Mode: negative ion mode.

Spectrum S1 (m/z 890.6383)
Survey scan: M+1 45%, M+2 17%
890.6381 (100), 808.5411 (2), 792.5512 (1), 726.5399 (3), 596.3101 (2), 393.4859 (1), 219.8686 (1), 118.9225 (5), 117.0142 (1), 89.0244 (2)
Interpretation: Tentative composition C48H92NO11S-. This scan alone may not settle the call. Retention 11.2 min. Energy setting: 20.

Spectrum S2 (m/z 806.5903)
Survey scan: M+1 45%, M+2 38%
806.5919 (100, C44H85ClNO9- (precursor)), 771.6196 (5), 770.6160 (17, C44H84NO9- loss of HCl), 625.2413 (1), 351.3286 (1), 143.0349 (1, C6H7O4-), 119.0366 (2, C7H5NO-•), 89.0250 (1, C3H5O3-), 71.0143 (2, C3H3O2-), 59.0134 (3, C2H3O2-)
Interpretation: Likely the lipid HexCer 38:1;O3 (C44H85NO9, [M+Cl]-). Another ion of the same compound would help confirm this. (p = 0.70). Retention 11.2 min. Energy setting: 20.

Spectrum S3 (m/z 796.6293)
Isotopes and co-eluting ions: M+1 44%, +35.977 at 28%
796.6319 (100, C46H86NO9- (precursor)), 616.5672 (7, C40H74NO3-), 307.2969 (1), 179.0552 (2, C6H11O6-), 131.0333 (1), 119.0339 (3, C4H7O4-), 113.0261 (1), 89.0248 (12, C3H5O3-), 87.0071 (1), 59.0140 (7, C2H3O2-)
Interpretation: Likely the lipid HexCer 40:2;O3 (C46H87NO9, [M-H]-). (p = 0.90). Retention 11.3 min. Energy setting: 20.

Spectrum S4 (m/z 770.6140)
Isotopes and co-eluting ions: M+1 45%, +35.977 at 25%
770.6136 (100, C44H84NO9- (precursor)), 590.5504 (8, C38H72NO3-), 534.5355 (2), 441.0541 (2), 329.6706 (2), 309.2759 (2), 305.2487 (2, C20H33O2-), 119.0367 (4, C7H5NO-•), 89.0237 (7, C3H5O3-), 59.0141 (9, C2H3O2-)
Interpretation: Ion C44H84NO9-, likely [M-H]- of C44H85NO9; structure open. (p = 0.75). Retention 11.3 min. Energy setting: 20.

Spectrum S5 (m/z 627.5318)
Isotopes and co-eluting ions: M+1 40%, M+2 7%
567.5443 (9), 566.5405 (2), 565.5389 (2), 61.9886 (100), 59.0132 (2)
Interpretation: Tentative formulas, best first: C36H71N2O6- (score 0.33, explains 93%). Retention 11.3 min. Energy setting: 20.

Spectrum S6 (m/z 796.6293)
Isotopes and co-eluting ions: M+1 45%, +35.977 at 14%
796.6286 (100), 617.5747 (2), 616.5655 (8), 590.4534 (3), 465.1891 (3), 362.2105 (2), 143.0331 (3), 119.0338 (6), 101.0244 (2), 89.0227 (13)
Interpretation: Tentative composition C46H86NO9-. Retention 11.3 min. Energy setting: 20.

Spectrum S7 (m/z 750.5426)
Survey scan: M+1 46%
750.5446 (100, C43H77NO7P- (precursor)), 630.3436 (3), 464.3136 (5, C23H47NO6P-), 460.9710 (2), 422.7470 (3), 362.9316 (4), 304.2361 (2), 303.2318 (67, C20H31O2-), 259.2429 (3, C19H31-), 78.9560 (4)
Interpretation: Likely the lipid PE O-38:5 (C43H78NO7P, [M-H]-). This scan alone may not settle the call. (p = 0.85). Retention 11.4 min. Energy setting: 20.

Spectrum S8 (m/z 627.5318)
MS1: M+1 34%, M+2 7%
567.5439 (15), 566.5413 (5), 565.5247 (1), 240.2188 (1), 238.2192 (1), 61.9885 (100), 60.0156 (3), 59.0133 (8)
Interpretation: Small ions: 59.0133 C2H3O2-. Tentative formulas, best first: C36H71N2O6- (score 0.39, explains 70%). Retention 11.4 min. Energy setting: 20.

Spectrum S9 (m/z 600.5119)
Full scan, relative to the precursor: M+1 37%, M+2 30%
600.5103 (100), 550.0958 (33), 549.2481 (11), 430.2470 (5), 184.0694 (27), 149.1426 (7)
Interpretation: The ion is C36H71ClNO3-. Another ion of the same compound would help confirm this. Retention 11.4 min. Energy setting: 20.

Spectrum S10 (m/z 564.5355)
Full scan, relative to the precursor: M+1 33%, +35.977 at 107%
564.5359 (100, C36H70NO3- (precursor)), 534.5261 (14, C35H68NO2- loss of CH2O), 532.5057 (5), 308.2961 (20, C20H38NO-), 283.2637 (4, C18H35O2-), 282.2760 (5), 266.2525 (6), 265.2533 (11, C18H33O-), 263.2368 (6, C18H31O-), 237.2232 (6)
Interpretation: Likely the lipid Cer 36:1;O2 (C36H71NO3, [M-H]-). Another ion of the same compound would help confirm this. (p = 0.70). Retention 11.4 min. Energy setting: 20.

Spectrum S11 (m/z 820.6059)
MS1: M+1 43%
820.6053 (12, C44H87NO10P- (precursor)), 747.5740 (9), 747.0490 (1), 746.5692 (100, C41H81NO8P- loss of C3H6O2), 564.5300 (2), 283.2593 (1), 255.2324 (15, C16H31O2-), 254.0160 (1)
Interpretation: Ion C44H87NO10P-, likely [M+CH3COO]- of C42H84NO8P; structure open. Likely class: Glycerophospholipids. (p = 0.94). Retention 11.4 min. Energy setting: 20.

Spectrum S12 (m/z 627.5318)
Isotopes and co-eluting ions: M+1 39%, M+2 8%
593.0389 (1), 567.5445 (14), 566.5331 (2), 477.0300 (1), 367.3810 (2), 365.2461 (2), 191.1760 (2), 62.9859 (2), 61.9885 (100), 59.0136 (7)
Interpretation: Small ions: 59.0136 C2H3O2-. Tentative formulas, best first: C36H71N2O6- (score 0.39, explains 74%). Retention 11.4 min. Energy setting: 20.

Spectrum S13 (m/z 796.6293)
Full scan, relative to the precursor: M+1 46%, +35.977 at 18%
796.6302 (100, C46H86NO9- (precursor)), 772.4791 (2), 634.5812 (4), 616.5645 (12, C40H74NO3-), 309.3165 (2, C21H41O-), 179.0545 (2), 119.0339 (3, C4H7O4-), 114.0265 (2), 89.0233 (6, C3H5O3-), 59.0136 (3, C2H3O2-)
Interpretation: Ion C46H86NO9-, likely [M-H]- of C46H87NO9; structure open. (p = 0.75). Retention 11.5 min. Energy setting: 20.

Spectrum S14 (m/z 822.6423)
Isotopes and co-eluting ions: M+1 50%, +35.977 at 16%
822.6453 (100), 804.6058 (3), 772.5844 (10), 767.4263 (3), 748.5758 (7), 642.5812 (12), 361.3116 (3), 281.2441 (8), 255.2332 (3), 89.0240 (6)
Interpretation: Neutral losses: C6H12O6 to 642.5812. Small ions: 89.0240 C3H5O3-. Retention 11.5 min. Energy setting: 20.

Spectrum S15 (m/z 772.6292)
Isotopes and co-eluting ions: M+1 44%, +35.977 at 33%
772.6299 (100, C44H86NO9- (precursor)), 592.5665 (4, C38H74NO3-), 179.0553 (3, C6H11O6-), 143.0350 (3, C6H7O4-), 119.0354 (2, C4H7O4-), 113.0231 (2), 101.0247 (4, C4H5O3-), 89.0243 (14, C3H5O3-), 71.0123 (3), 59.0132 (4, C2H3O2-)
Interpretation: Likely the lipid HexCer 38:0;O3 (C44H87NO9, [M-H]-). (p = 0.84). Retention 11.6 min. Energy setting: 20.

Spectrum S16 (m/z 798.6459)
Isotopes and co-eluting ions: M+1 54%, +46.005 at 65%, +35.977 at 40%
798.6448 (100, C46H88NO9- (precursor)), 618.5797 (3, C40H76NO3-), 320.8695 (3), 187.0997 (3, C12H13NO-•), 179.0552 (10, C6H11O6-), 134.0538 (3), 119.0356 (4, C4H7O4-), 89.0243 (21, C3H5O3-), 82.9523 (3), 59.0141 (8, C2H3O2-)
Interpretation: Tentatively the lipid HexCer 40:1;O3 (C46H89NO9, [M-H]-). (p = 0.58). Retention 11.7 min. Energy setting: 20.

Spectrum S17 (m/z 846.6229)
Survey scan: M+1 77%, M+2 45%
846.6203 (100, C46H89NO10P- (precursor)), 810.6458 (12), 786.6367 (3), 773.5936 (7), 772.6386 (3), 772.5849 (18, C43H83NO8P- loss of C3H6O2), 286.7327 (3), 281.2485 (13, C18H33O2-), 119.0332 (3), 61.9878 (10)
Interpretation: Tentative composition C46H89NO10P-. Likely class: Glycerophospholipids. (p = 0.87). Retention 11.7 min. Energy setting: 20.

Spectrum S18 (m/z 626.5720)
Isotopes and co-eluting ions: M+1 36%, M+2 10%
626.5800 (3), 567.5513 (9), 566.8232 (2), 566.5510 (100, C36H72NO3- loss of C2H4O2), 544.2614 (2), 489.4660 (2), 308.2950 (2), 265.2535 (4, C18H33O-), 197.0001 (2), 59.0138 (12, C2H3O2-)
Interpretation: Tentatively the lipid Cer 36:0;O2 (C36H73NO3, [M+CH3COO]-). (p = 0.51). Retention 11.7 min. Energy setting: 20.

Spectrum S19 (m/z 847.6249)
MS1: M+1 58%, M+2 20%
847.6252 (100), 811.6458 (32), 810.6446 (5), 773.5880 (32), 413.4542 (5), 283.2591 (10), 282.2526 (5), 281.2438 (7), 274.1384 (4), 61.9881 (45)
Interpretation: Tentative composition C46H89NO10P-. What was isolated is the M+1 isotope of that ion. Retention 11.7 min. Energy setting: 20.

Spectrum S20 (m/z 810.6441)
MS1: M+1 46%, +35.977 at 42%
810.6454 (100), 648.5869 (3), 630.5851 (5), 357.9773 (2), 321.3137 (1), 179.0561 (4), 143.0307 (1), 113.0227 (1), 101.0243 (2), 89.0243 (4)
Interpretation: The ion is C47H88NO9-. Retention 11.7 min. Energy setting: 20.

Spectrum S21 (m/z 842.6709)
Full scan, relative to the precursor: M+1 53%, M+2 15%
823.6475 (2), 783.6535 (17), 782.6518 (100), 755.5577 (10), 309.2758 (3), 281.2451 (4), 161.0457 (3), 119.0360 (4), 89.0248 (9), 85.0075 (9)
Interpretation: Neutral losses: C2H4O2 to 782.6518. Small ions: 89.0248 C3H5O3-. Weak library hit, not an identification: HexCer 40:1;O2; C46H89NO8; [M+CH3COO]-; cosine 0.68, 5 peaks. Retention 11.7 min. Energy setting: 20.

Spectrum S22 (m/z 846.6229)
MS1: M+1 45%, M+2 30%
846.6219 (100, C46H89NO10P- (precursor)), 810.6423 (21), 786.6503 (3), 773.5864 (4), 772.6385 (7), 772.5836 (14, C43H83NO8P- loss of C3H6O2), 682.3322 (3), 362.4228 (3), 89.0242 (3, C3H5O3-), 61.9883 (56)
Interpretation: Tentative composition C46H89NO10P-. This scan alone may not settle the call. (p = 0.85). Retention 11.7 min. Energy setting: 20.

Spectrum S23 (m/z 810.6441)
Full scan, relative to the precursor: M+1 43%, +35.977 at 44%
810.6467 (100, C47H88NO9- (precursor)), 630.5829 (12, C41H76NO3-), 369.3419 (3), 179.0552 (7, C6H11O6-), 131.0342 (3, C5H7O4-), 113.0220 (5), 101.0245 (13, C4H5O3-), 89.0249 (8, C3H5O3-), 71.0139 (4, C3H3O2-), 59.0138 (13, C2H3O2-)
Interpretation: Tentative composition C47H88NO9-. (p = 0.75). Retention 11.8 min. Energy setting: 20.

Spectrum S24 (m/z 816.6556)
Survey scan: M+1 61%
757.6385 (18), 757.5803 (27, C43H81O10- loss of C3H9N), 756.6359 (100, C44H86NO8- loss of C2H4O2), 730.5464 (13), 729.5434 (26), 519.3540 (10, C27H51O9-), 311.2938 (9, C20H39O2-), 283.2631 (56, C18H35O2-), 255.2307 (62), 59.0131 (10, C2H3O2-)
Interpretation: Ion C46H90NO10-, likely [M+CH3COO]- of C44H87NO8; structure open. Likely class: Sphingolipids. (p = 0.75). Retention 11.8 min. Energy setting: 20.

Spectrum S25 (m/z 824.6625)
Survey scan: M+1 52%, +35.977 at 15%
824.6616 (100, C48H90NO9- (precursor)), 644.5961 (6, C42H78NO3-), 381.3350 (1, C24H45O3-), 179.0583 (1, C9H9NO3-•), 161.0442 (1, C6H9O5-), 119.0345 (4, C4H7O4-), 113.0229 (1), 101.0240 (1, C4H5O3-), 89.0251 (4, C3H5O3-), 59.0133 (3, C2H3O2-)
Interpretation: Ion C48H90NO9-, likely [M-H]- of C48H91NO9; structure open. (p = 0.80). Retention 11.9 min. Energy setting: 20.

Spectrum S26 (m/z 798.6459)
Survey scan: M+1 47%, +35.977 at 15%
798.6443 (100, C46H88NO9- (precursor)), 638.8260 (3), 618.5836 (7, C40H76NO3-), 600.5606 (2, C44H72-•), 534.3694 (2), 280.2658 (3), 179.0539 (3), 113.0229 (2), 101.0252 (2, C4H5O3-), 89.0237 (5, C3H5O3-)
Interpretation: Ion C46H88NO9-, likely [M-H]- of C46H89NO9; structure open. (p = 0.79). Retention 11.9 min. Energy setting: 20.

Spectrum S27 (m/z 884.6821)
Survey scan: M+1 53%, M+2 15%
825.6652 (19), 824.6606 (100, C48H90NO9- loss of C2H4O2), 824.5833 (2), 662.6099 (1), 291.1976 (7), 258.9131 (2), 119.0340 (2), 101.0212 (3), 75.0085 (4), 59.0137 (4)
Interpretation: Likely the lipid HexCer 42:2;O3 (C48H91NO9, [M+CH3COO]-). (p = 0.70). Retention 11.9 min. Energy setting: 20.

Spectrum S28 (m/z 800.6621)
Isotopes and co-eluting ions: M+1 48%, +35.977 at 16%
800.6616 (100, C46H90NO9- (precursor)), 638.6064 (2, C40H80NO4-), 620.5999 (6, C40H78NO3-), 179.0548 (4, C6H11O6-), 149.0395 (1), 119.0341 (4, C4H7O4-), 101.0241 (5, C4H5O3-), 89.0238 (7, C3H5O3-), 71.0122 (3), 59.0135 (3, C2H3O2-)
Interpretation: Tentative composition C46H90NO9-. Another ion of the same compound would help confirm this. (p = 0.66). Retention 12.0 min. Energy setting: 20.

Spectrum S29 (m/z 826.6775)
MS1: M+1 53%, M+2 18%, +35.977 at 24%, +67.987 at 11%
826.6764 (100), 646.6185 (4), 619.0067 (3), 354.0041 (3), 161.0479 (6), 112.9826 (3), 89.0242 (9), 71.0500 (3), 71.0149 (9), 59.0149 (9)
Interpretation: Tentatively the lipid HexCer 42:1;O3 (C48H93NO9, [M-H]-). Retention 12.0 min. Energy setting: 20.

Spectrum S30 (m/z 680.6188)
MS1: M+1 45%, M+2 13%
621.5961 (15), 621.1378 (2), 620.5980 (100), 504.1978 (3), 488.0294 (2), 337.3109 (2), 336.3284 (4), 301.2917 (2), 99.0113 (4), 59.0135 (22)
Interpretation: Neutral losses: C2H4O2 to 620.5980. Tentative formulas, best first: C42H82NO5- (score 0.86, explains 41%). Top candidate: [M+CH3COO]- of C40H79NO3. Under C42H82NO5-: fragment formulas: 620.5980 C40H78NO3-, 59.0135 C2H3O2-. Retention 12.0 min. Energy setting: 20.

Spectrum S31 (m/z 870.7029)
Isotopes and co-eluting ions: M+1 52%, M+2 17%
811.6843 (12), 810.6829 (100, C48H92NO8- loss of C2H4O2), 783.5898 (3), 337.3109 (3), 283.2581 (3), 281.2485 (4), 159.1146 (3), 119.0344 (3), 89.0235 (2), 61.9876 (4)
Interpretation: Likely the lipid HexCer 42:1;O2 (C48H93NO8, [M+CH3COO]-). (p = 0.74). Retention 12.1 min. Energy setting: 20.

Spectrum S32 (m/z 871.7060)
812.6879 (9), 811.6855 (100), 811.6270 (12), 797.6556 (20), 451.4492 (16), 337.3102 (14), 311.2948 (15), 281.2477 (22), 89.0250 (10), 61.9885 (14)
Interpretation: The ion is C50H96NO10-. Likely class: Sphingolipids. What was isolated is the M+1 isotope of that ion. (p = 0.97). Retention 12.1 min. Energy setting: 20.

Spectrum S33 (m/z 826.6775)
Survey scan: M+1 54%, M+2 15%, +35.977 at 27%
826.6771 (100, C48H92NO9- (precursor)), 664.6220 (1, C42H82NO4-), 646.6125 (4, C42H80NO3-), 606.9746 (1), 194.0457 (1, C9H8NO4-), 179.0552 (1, C6H11O6-), 119.0340 (2, C4H7O4-), 101.0247 (2, C4H5O3-), 89.0251 (6, C3H5O3-), 59.0133 (7, C2H3O2-)
Interpretation: Likely the lipid HexCer 42:1;O3 (C48H93NO9, [M-H]-). (p = 0.88). Retention 12.1 min. Energy setting: 20.

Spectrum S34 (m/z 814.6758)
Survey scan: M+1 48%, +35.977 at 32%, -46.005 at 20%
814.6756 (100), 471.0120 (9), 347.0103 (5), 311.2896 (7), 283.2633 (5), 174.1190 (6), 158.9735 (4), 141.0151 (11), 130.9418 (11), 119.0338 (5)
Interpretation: Tentative composition C47H92NO9-. Another ion of the same compound would help confirm this. Retention 12.2 min. Energy setting: 20.

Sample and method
Species named by the depositors: Mesocricetus auratus
Mass spectrometer: Agilent 6545 QTOF
Preparation in this study: Right brain hemisphere snap-frozen, lipids extracted at CEMBIO; reversed-phase UHPLC (Poroshell 120 EC-C18) with Agilent 6545 QTOF-MS, positive and negative ESI, iterative MS/MS.
Sample metadata: material: Brain; chromatography: Reversed phase; Agilent InfinityLab Poroshell 120 EC-C18 (100 x 3mm,2.7um)
Dataset: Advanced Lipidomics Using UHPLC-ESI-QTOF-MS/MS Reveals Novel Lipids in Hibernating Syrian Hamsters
